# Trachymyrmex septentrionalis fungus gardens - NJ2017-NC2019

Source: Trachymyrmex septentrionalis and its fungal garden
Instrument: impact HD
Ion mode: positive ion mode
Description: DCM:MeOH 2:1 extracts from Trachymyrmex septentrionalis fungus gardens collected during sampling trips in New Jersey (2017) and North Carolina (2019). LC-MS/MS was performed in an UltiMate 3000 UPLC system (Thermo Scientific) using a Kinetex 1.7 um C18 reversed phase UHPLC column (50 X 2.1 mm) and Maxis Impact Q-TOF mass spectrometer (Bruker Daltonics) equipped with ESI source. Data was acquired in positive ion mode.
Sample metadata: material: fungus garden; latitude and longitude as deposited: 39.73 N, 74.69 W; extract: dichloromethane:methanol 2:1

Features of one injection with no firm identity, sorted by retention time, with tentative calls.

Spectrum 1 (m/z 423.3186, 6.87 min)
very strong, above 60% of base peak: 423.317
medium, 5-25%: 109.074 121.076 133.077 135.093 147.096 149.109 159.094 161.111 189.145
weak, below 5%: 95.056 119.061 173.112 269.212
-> Small ions: 121.076 C7H9N2+, 119.061 C7H7N2+. No confident formula. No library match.

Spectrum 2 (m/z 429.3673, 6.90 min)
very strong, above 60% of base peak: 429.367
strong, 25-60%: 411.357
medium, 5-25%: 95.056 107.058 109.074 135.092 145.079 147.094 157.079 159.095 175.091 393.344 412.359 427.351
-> Precursor loses H2O to 411.357. Small ions: 135.092 C8H11N2+. No confident formula. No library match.

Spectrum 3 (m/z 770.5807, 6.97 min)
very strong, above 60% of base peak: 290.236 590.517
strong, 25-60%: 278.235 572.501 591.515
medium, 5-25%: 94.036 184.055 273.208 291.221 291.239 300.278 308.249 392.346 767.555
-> Precursor loses C6H12O6 to 590.517. No confident formula. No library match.

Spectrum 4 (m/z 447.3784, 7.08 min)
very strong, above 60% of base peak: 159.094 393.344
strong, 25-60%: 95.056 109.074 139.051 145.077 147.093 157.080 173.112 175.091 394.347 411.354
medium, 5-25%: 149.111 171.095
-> No confident formula. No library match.

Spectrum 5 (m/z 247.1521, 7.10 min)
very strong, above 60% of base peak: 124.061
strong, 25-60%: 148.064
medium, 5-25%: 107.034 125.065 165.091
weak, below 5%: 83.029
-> No confident formula. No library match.

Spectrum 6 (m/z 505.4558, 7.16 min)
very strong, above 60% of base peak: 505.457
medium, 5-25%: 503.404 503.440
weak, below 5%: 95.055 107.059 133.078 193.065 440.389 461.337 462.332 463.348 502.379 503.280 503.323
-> No confident formula. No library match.

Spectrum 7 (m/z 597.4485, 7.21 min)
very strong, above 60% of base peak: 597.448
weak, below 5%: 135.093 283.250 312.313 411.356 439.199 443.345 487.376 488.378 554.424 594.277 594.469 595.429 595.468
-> No confident formula. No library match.

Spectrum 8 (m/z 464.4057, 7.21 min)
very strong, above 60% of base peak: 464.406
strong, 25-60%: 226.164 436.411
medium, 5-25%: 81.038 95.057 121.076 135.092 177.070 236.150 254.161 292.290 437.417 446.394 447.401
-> Precursor loses H2O to 446.394. Small ions: 135.092 C8H11N2+, 121.076 C7H9N2+. No confident formula. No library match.

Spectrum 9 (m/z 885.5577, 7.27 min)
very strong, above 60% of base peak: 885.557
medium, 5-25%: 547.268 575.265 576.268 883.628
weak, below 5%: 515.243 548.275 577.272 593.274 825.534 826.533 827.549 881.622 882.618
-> Best ion formula, uncertain: C55H73N4O6+. This spectrum alone may not be enough to confirm it.

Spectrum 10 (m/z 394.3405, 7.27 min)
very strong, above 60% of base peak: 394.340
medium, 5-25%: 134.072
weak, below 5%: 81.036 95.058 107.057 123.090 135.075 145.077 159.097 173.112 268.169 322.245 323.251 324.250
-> Small ions: 145.077 C9H9N2+, 134.072 C7H8N3+. No confident formula. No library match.

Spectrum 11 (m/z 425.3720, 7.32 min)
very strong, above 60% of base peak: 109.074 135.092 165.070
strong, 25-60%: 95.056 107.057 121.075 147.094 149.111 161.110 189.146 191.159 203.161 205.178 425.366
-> No confident formula. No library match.

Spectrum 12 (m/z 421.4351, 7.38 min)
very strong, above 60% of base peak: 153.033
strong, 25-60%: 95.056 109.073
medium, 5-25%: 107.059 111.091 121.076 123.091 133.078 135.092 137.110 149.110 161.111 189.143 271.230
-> Small ions: 135.092 C8H11N2+, 121.076 C7H9N2+. No confident formula. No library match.

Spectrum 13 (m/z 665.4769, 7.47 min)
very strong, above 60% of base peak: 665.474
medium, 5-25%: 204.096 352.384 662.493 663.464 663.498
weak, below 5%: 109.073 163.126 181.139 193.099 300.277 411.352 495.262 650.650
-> No confident formula. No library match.

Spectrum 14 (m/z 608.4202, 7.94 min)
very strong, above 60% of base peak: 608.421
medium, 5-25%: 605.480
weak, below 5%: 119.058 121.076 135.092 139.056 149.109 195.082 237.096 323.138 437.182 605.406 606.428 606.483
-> Best ion formula, uncertain: C36H60NNaO3P+. Another ion of the same compound would help confirm this.

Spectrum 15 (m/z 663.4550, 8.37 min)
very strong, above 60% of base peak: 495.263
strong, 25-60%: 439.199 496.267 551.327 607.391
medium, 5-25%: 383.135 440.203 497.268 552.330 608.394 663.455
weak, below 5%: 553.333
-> Ion formula C42H64O4P+; adduct and structure open. A better scan would help confirm this.
